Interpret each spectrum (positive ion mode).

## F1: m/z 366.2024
[173.1287,100] "C8H17N2O2+"
[86.0975,34] "C5H12N+"
[120.0812,19] "C8H10N+"
[174.1316,12]
[136.0756,9] "C8H10NO+"
[128.1056,7]
[137.0481,7]
[181.0488,6]
[121.0838,6]
[87.0548,6] "C3H7N2O+"
[131.0522,5]
[201.1240,5] "C9H17N2O3+"
Annotation: Tentatively Ser-Leu-Phe, CC(C)CC(NC(=O)C(N)CO)C(=O)NC(Cc1ccccc1)C(=O)O or a related isomer (C18H27N3O5, [M+H]+). Likely class: Polypeptides. (p = 0.53). Observed at 3.5 min.
Ranked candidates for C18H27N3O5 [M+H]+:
Ser-Leu-Phe, CC(C)CC(NC(=O)C(N)CO)C(=O)NC(Cc1ccccc1)C(=O)O 26%
Ser-Ile-Phe, CCC(C)C(NC(=O)C(N)CO)C(=O)NC(Cc1ccccc1)C(=O)O 7%
other 67%

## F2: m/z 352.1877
[159.1126,100] "C7H15N2O2+"
[136.0752,23]
[120.0812,20] "C8H10N+"
[72.0822,17]
[166.0862,16] "C9H12NO2+"
[150.0542,14]
[160.1135,14]
[114.0914,10] "C6H12NO+"
[86.0975,8] "C5H12N+"
[129.1035,8] "C6H13N2O+"
[152.0721,8] "C8H10NO2+"
[116.0694,7]
[207.1118,7]
[197.1324,7] "C15H17+"
[158.0850,7]
[175.1201,7]
[171.0789,6]
[163.0889,6]
[84.0818,6] "C5H10N+"
[211.0853,6]
[257.1097,5]
[87.0580,5]
Annotation: Tentatively Val-Ser-Phe, CC(C)C(N)C(=O)NC(CO)C(=O)NC(Cc1ccccc1)C(=O)O or a related isomer (C17H25N3O5, [M+H]+). Likely class: Polypeptides. A better scan would help confirm this. (p = 0.63). Observed at 3.1 min.
Ranked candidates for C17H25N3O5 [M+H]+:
Val-Ser-Phe, CC(C)C(N)C(=O)NC(CO)C(=O)NC(Cc1ccccc1)C(=O)O 63%
Ser-Val-Phe, CC(C)C(NC(=O)C(N)CO)C(=O)NC(Cc1ccccc1)C(=O)O 4%
other 33%

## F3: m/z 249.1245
[144.0813,100] "C10H10N+"
[172.0756,96] "C11H10NO+"
[168.0819,72] "C12H10N+"
[158.0967,66] "C11H12N+"
[196.0759,34] "C13H10NO+"
[154.0665,30] "C11H8N+"
[214.0853,28]
[169.0872,19]
[160.0757,18] "C10H10NO+"
[232.0999,12]
[156.0803,12]
[173.0795,12]
[143.0733,11] "C10H9N+•"
[145.0826,10]
[167.0773,9]
[129.0697,9] "C10H9+"
[155.0726,9]
[183.0683,9]
[130.0673,8]
[170.0916,7]
[184.0794,7]
[132.0777,6]
Annotation: Ion C13H17N2O3+, likely [M+H]+ of C13H16N2O3; structure open. (p = 0.82). Observed at 2.0 min.
Ranked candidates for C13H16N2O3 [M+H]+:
2-amino-3-[2-(2-hydroxyethyl)-1H-indol-3-yl]propanoic acid, NC(Cc1c(CCO)[nH]c2ccccc12)C(=O)O 26%
NC(CC12COCC1Nc1ccccc12)C(=O)O 6%
NC(CC12CCOC1Nc1ccccc12)C(=O)O 4%
NC(CC12OCCC1Nc1ccccc12)C(=O)O 4%
other 60%

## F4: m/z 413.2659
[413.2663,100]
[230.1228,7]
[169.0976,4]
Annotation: Tentative composition C24H38NaO4+. A better scan would help confirm this. Observed at 4.9 min.

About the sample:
Sample origin: Acinonyx jubatus
MS platform: maXis
Treatment: beef-only diet
Material: feces
Extract: 50% methanol
Method: C18 UHPLC, maXis Q-TOF, positive mode
Title: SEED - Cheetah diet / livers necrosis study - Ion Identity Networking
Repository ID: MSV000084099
